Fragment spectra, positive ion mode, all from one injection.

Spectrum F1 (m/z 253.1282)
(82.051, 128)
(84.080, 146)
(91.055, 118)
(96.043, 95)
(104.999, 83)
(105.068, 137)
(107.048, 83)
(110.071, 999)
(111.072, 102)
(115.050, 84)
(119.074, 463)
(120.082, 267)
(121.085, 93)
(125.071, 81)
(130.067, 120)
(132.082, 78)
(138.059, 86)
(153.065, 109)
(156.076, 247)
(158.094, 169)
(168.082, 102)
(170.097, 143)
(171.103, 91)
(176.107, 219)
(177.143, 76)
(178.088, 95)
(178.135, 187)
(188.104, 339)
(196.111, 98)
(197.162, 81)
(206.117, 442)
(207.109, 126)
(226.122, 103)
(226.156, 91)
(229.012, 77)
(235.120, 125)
Ion formula probably C11H17N4O3+. This spectrum alone may not be enough to confirm it. Confidence 0.79. RT = 91 s.
Structure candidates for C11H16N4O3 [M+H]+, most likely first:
- 0.28 Pro-His, O=C(O)C(Cc1cnc[nH]1)NC(=O)C1CCCN1
- 0.72 not listed

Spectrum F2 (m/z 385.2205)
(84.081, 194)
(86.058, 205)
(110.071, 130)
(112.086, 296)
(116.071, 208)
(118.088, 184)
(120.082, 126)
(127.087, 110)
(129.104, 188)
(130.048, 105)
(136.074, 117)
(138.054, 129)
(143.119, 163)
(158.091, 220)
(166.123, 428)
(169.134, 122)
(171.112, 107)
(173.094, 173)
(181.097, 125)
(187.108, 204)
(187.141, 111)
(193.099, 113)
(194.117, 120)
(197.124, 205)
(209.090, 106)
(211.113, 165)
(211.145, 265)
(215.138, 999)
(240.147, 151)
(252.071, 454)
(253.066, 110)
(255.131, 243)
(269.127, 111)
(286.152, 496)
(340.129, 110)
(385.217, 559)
Fragments with one fitting formula: 166.123 C10H16NO+, 158.091 C6H12N3O2+, 116.071 C5H10NO2+, 110.071 C5H8N3+, 84.081 C5H10N+. Possible markers: 84.081 (lysine or pipecolate immonium). RT = 110 s

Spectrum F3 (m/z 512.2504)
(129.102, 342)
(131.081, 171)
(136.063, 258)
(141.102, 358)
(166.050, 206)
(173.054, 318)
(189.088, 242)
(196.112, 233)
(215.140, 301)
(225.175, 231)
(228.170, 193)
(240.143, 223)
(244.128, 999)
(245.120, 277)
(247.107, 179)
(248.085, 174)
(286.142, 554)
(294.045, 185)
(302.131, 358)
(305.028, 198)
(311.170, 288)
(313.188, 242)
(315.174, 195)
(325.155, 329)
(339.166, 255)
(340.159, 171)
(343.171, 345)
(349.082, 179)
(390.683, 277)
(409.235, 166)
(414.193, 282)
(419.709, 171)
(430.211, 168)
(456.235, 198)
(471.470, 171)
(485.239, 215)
Precursor loses HCN to 485.239. Fragments with one fitting formula: 131.081 C5H11N2O2+, 129.102 C6H13N2O+. RT = 121 s

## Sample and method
Acquired on: maXis
Run type: medium control
Method: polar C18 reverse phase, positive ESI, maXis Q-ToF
Time: 72 h anaerobic incubation
Extract: methanol
Data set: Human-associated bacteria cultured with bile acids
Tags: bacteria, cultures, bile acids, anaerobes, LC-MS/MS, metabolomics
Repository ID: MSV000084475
